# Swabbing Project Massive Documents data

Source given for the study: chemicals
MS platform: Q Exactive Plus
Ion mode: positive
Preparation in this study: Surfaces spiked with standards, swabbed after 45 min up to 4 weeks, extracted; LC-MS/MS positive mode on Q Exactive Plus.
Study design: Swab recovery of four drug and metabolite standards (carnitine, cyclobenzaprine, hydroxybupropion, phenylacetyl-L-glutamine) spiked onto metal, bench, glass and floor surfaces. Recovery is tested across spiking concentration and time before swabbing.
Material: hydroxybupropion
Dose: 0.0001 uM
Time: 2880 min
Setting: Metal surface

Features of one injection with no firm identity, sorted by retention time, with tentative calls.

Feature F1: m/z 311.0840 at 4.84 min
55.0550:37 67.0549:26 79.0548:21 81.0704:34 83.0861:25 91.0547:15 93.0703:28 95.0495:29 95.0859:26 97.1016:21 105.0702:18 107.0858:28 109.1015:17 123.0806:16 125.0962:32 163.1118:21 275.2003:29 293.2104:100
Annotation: Ion formula probably C12H15N4O4S+. This scan alone may not settle the call. (p = 0.76).
Peak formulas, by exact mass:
- m/z 55.0550 C4H7+
- m/z 67.0549 C5H7+
- m/z 79.0548 C6H7+
- m/z 81.0704 C6H9+
- m/z 83.0861 C6H11+
- m/z 91.0547 C7H7+
- m/z 93.0703 C7H9+
- m/z 95.0495 C6H7O+
- m/z 95.0859 C7H11+
- m/z 105.0702 C8H9+
- m/z 107.0858 C8H11+
- m/z 109.1015 C8H13+
- m/z 123.0806 C8H11O+
- m/z 125.0962 C8H13O+

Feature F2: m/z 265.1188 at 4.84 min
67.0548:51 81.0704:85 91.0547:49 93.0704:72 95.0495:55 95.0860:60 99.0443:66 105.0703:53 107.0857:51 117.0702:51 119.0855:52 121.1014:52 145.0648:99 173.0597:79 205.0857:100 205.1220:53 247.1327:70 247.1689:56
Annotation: Ion formula probably C13H17N2O4+. (p = 0.60).
Peak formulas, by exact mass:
- m/z 67.0548 C5H7+
- m/z 81.0704 C6H9+
- m/z 91.0547 C7H7+
- m/z 93.0704 C7H9+
- m/z 95.0495 C6H7O+
- m/z 95.0860 C7H11+
- m/z 99.0443 C5H7O2+
- m/z 105.0703 C8H9+
- m/z 107.0857 C8H11+
- m/z 117.0702 C9H9+
- m/z 119.0855 C9H11+
- m/z 121.1014 C9H13+
- m/z 145.0648 C10H9O+
- m/z 173.0597 C11H9O2+
- m/z 205.0857 C12H13O3+

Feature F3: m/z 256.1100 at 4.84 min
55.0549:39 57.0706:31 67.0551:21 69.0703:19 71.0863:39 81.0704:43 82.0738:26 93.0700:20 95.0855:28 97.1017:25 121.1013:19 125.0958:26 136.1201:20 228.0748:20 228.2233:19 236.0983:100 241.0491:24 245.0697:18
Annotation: Ion formula probably C13H19ClNO2+. This scan alone may not settle the call. (p = 0.71).
Peak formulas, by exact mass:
- m/z 55.0549 C4H7+
- m/z 57.0706 C4H9+
- m/z 67.0551 C5H7+
- m/z 69.0703 C5H9+
- m/z 71.0863 C5H11+
- m/z 81.0704 C6H9+
- m/z 93.0700 C7H9+
- m/z 95.0855 C7H11+
- m/z 97.1017 C7H13+
- m/z 121.1013 C9H13+
- m/z 125.0958 C8H13O+

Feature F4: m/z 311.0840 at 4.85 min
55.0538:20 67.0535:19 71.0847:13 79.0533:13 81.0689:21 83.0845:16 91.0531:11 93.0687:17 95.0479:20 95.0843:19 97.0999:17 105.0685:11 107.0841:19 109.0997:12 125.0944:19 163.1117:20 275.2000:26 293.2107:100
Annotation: Ion formula probably C12H15N4O4S+. This scan alone may not settle the call.

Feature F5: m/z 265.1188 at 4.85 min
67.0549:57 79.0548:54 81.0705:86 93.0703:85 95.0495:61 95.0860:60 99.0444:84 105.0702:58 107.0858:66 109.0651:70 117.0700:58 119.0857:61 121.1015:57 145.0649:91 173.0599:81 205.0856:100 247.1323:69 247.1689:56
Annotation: Ion formula probably C13H17N2O4+. (p = 0.60).
Peak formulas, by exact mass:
- m/z 67.0549 C5H7+
- m/z 79.0548 C6H7+
- m/z 81.0705 C6H9+
- m/z 93.0703 C7H9+
- m/z 95.0495 C6H7O+
- m/z 95.0860 C7H11+
- m/z 99.0444 C5H7O2+
- m/z 105.0702 C8H9+
- m/z 107.0858 C8H11+
- m/z 109.0651 C7H9O+
- m/z 117.0700 C9H9+
- m/z 119.0857 C9H11+
- m/z 121.1015 C9H13+
- m/z 145.0649 C10H9O+
- m/z 173.0599 C11H9O2+
- m/z 205.0856 C12H13O3+

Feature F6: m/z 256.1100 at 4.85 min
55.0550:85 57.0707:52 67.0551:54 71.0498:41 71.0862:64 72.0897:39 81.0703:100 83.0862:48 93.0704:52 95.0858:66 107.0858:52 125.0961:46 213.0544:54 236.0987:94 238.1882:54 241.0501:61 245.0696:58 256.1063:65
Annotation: Ion formula probably C13H19ClNO2+. This scan alone may not settle the call. (p = 0.72).
Peak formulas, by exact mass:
- m/z 55.0550 C4H7+
- m/z 57.0707 C4H9+
- m/z 67.0551 C5H7+
- m/z 71.0498 C4H7O+
- m/z 71.0862 C5H11+
- m/z 81.0703 C6H9+
- m/z 83.0862 C6H11+
- m/z 93.0704 C7H9+
- m/z 95.0858 C7H11+
- m/z 107.0858 C8H11+
- m/z 125.0961 C8H13O+
- m/z 213.0544 C10H12ClNO2+•

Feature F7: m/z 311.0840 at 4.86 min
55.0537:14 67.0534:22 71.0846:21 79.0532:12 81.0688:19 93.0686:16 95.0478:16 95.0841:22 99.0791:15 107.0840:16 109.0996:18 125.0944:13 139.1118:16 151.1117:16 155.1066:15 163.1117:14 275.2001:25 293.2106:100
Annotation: Ion formula probably C12H15N4O4S+. This scan alone may not settle the call.

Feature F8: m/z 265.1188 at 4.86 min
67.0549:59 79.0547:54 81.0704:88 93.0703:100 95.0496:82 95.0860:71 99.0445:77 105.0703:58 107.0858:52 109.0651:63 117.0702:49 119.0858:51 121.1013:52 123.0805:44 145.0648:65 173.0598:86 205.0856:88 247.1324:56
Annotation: Ion formula probably C13H17N2O4+. (p = 0.60).
Peak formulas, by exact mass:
- m/z 67.0549 C5H7+
- m/z 79.0547 C6H7+
- m/z 81.0704 C6H9+
- m/z 93.0703 C7H9+
- m/z 95.0496 C6H7O+
- m/z 95.0860 C7H11+
- m/z 99.0445 C5H7O2+
- m/z 105.0703 C8H9+
- m/z 107.0858 C8H11+
- m/z 109.0651 C7H9O+
- m/z 117.0702 C9H9+
- m/z 119.0858 C9H11+
- m/z 121.1013 C9H13+
- m/z 123.0805 C8H11O+
- m/z 145.0648 C10H9O+
- m/z 173.0598 C11H9O2+
- m/z 205.0856 C12H13O3+

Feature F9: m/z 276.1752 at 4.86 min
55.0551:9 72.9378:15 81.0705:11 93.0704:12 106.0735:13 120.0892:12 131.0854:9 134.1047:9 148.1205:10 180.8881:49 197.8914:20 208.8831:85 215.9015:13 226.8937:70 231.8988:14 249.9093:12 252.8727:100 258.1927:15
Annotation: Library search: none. No formula scored well. Fragments with one fitting formula: 131.0854 C10H11+, 93.0704 C7H9+, 81.0705 C6H9+, 55.0551 C4H7+.

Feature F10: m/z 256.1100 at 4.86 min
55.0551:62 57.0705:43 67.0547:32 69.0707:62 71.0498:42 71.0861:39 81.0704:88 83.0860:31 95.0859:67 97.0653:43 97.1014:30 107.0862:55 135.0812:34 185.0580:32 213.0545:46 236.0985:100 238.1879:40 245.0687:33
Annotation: Ion formula probably C13H19ClNO2+. This scan alone may not settle the call. (p = 0.72).
Peak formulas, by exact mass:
- m/z 55.0551 C4H7+
- m/z 57.0705 C4H9+
- m/z 67.0547 C5H7+
- m/z 69.0707 C5H9+
- m/z 71.0498 C4H7O+
- m/z 71.0861 C5H11+
- m/z 81.0704 C6H9+
- m/z 83.0860 C6H11+
- m/z 95.0859 C7H11+
- m/z 97.0653 C6H9O+
- m/z 97.1014 C7H13+
- m/z 107.0862 C8H11+
- m/z 135.0812 C9H11O+
- m/z 213.0545 C10H12ClNO2+•

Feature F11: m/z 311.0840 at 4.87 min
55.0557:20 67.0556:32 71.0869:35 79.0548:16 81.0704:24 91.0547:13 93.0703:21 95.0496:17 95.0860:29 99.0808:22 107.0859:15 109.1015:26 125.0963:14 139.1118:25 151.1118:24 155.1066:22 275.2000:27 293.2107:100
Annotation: Ion formula probably C12H15N4O4S+. This scan alone may not settle the call. (p = 0.60).
Peak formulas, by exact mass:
- m/z 79.0548 C6H7+
- m/z 81.0704 C6H9+
- m/z 91.0547 C7H7+
- m/z 93.0703 C7H9+
- m/z 95.0496 C6H7O+
- m/z 95.0860 C7H11+
- m/z 99.0808 C6H11O+
- m/z 107.0859 C8H11+
- m/z 109.1015 C8H13+
- m/z 125.0963 C8H13O+
- m/z 139.1118 C9H15O+
- m/z 151.1118 C10H15O+
- m/z 155.1066 C9H15O2+

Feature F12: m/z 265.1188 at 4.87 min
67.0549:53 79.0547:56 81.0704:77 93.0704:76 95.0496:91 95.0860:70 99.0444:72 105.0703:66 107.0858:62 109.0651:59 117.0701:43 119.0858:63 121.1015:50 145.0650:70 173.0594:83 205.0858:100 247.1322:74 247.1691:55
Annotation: Ion C13H17N2O4+, likely [M+H]+ of C13H16N2O4; structure open. This scan alone may not settle the call. (p = 0.89).
Peak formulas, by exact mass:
- m/z 67.0549 C5H7+
- m/z 79.0547 C6H7+
- m/z 81.0704 C6H9+
- m/z 93.0704 C7H9+
- m/z 95.0496 C6H7O+
- m/z 95.0860 C7H11+
- m/z 99.0444 C5H7O2+
- m/z 105.0703 C8H9+
- m/z 107.0858 C8H11+
- m/z 109.0651 C7H9O+
- m/z 117.0701 C9H9+
- m/z 119.0858 C9H11+
- m/z 121.1015 C9H13+
- m/z 145.0650 C10H9O+
- m/z 173.0594 C11H9O2+
- m/z 205.0858 C12H13O3+

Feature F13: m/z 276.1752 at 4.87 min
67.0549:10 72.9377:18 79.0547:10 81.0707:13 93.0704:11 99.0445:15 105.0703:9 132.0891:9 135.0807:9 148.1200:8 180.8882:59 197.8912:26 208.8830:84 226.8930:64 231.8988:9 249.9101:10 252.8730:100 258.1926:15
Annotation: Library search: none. No formula scored well. Fragments with one fitting formula: 105.0703 C8H9+, 93.0704 C7H9+, 81.0707 C6H9+, 79.0547 C6H7+, 67.0549 C5H7+.

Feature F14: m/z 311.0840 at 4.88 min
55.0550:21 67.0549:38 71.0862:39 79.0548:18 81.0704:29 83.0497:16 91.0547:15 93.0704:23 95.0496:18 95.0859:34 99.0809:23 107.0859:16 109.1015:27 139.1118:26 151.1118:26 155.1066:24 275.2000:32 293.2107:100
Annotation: Ion formula probably C12H15N4O4S+. This scan alone may not settle the call. (p = 0.55).
Peak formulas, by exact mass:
- m/z 55.0550 C4H7+
- m/z 67.0549 C5H7+
- m/z 71.0862 C5H11+
- m/z 79.0548 C6H7+
- m/z 81.0704 C6H9+
- m/z 83.0497 C5H7O+
- m/z 91.0547 C7H7+
- m/z 93.0704 C7H9+
- m/z 95.0496 C6H7O+
- m/z 95.0859 C7H11+
- m/z 99.0809 C6H11O+
- m/z 107.0859 C8H11+
- m/z 109.1015 C8H13+
- m/z 139.1118 C9H15O+
- m/z 151.1118 C10H15O+
- m/z 155.1066 C9H15O2+

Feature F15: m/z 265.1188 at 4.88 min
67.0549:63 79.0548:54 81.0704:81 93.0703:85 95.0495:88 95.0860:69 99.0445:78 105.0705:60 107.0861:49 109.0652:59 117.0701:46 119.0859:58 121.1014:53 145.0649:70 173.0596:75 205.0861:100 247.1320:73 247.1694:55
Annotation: Ion C13H17N2O4+, likely [M+H]+ of C13H16N2O4; structure open. This scan alone may not settle the call. (p = 0.89).
Peak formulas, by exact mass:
- m/z 67.0549 C5H7+
- m/z 79.0548 C6H7+
- m/z 81.0704 C6H9+
- m/z 93.0703 C7H9+
- m/z 95.0495 C6H7O+
- m/z 95.0860 C7H11+
- m/z 99.0445 C5H7O2+
- m/z 105.0705 C8H9+
- m/z 107.0861 C8H11+
- m/z 109.0652 C7H9O+
- m/z 117.0701 C9H9+
- m/z 119.0859 C9H11+
- m/z 121.1014 C9H13+
- m/z 145.0649 C10H9O+
- m/z 173.0596 C11H9O2+
- m/z 205.0861 C12H13O3+
